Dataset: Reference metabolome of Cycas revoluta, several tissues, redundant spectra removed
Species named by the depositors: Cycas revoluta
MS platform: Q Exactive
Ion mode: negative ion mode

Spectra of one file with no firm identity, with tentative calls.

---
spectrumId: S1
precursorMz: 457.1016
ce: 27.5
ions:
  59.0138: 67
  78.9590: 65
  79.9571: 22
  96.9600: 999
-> Small ions: 59.0138 C2H3O2-. Formula candidates: C16H25O13S- 0.35.

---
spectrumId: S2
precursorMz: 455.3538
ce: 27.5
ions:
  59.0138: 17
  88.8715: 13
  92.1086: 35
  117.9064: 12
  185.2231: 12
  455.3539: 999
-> Best ion formula, uncertain: C30H47O3-.

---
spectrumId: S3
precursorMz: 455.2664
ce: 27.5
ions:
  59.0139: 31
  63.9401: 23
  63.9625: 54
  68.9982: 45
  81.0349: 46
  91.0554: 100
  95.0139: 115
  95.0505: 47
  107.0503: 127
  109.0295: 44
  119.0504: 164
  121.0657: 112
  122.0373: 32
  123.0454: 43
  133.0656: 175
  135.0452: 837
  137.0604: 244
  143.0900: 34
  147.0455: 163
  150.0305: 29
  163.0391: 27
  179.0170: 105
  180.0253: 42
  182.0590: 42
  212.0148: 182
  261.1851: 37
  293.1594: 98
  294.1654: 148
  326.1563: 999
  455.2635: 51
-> Small ions: 121.0657 C8H9O-, 107.0503 C7H7O-, 95.0139 C5H3O2-, 91.0554 C7H7-. Formula candidates: C25H35N4O4- 0.22.

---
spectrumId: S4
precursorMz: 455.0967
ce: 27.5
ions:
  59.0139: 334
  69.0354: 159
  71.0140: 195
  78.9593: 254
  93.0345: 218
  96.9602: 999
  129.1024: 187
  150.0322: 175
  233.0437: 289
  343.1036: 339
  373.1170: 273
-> Small ions: 93.0345 C6H5O-, 71.0140 C3H3O2-, 59.0139 C2H3O2-.

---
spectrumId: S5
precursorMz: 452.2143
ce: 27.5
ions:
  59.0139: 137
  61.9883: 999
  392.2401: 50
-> Small ions: 59.0139 C2H3O2-. Formula candidates: C19H34NO11- 0.83.

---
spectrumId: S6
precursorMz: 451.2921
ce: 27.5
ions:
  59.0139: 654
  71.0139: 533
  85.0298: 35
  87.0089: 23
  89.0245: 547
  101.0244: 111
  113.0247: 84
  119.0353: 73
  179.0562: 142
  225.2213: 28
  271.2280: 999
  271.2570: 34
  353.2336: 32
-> Mass differences fit C6H12O6 to 271.2280. Formula candidates: C22H43O9- 0.60; C23H39N4O5- 0.40. If C22H43O9-: peaks explained: 271.2280 C16H31O3-, 179.0562 C6H11O6-, 119.0353 C4H7O4-, 113.0247 C5H5O3-, 101.0244 C4H5O3-, 89.0245 C3H5O3-, 71.0139 C3H3O2-, 59.0139 C2H3O2-.

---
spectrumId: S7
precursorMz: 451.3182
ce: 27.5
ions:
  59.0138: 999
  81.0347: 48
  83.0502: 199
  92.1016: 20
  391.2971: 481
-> Mass differences fit C2H4O2 to 391.2971. Formula candidates: C25H43N2O5- 0.78. Top candidate: [M-H]- of C25H44N2O5. If C25H43N2O5-: fragment formulas: 391.2971 C23H39N2O3-, 83.0502 C5H7O-, 81.0347 C5H5O-, 59.0138 C2H3O2-.

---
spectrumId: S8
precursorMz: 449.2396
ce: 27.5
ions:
  59.0138: 999  # C2H3O2-
  61.9885: 38
  71.0138: 182  # C3H3O2-
  85.0297: 39
  89.0244: 290  # C3H5O3-
  93.0344: 125  # C6H5O-
  101.0244: 112  # C4H5O3-
  113.0246: 98  # C5H5O3-
  117.0346: 330  # C8H5O-
  119.0349: 118  # C4H7O4-
  127.0554: 31
  135.0450: 43  # C8H7O2-
  153.0920: 79  # C9H13O2-
  155.0506: 34
  157.0659: 72  # C11H9O-
  159.0453: 144  # C10H7O2-
  161.0244: 44  # C9H5O3-
  161.0452: 41  # C6H9O5-
  179.0568: 80  # C6H11O6-
  181.0660: 475  # C13H9O-
  183.0446: 96  # C12H7O2-
  203.0351: 42  # C11H7O4-
  207.0454: 41
  209.1550: 30
  225.0559: 641  # C14H9O3-
  249.0554: 140
  251.0357: 72
  267.0670: 213
  293.0458: 111
  387.0880: 669
  388.0915: 47
  389.2186: 322  # C19H33O8- (C2H4O2 lost)
-> Best ion formula, uncertain: C21H37O10-.
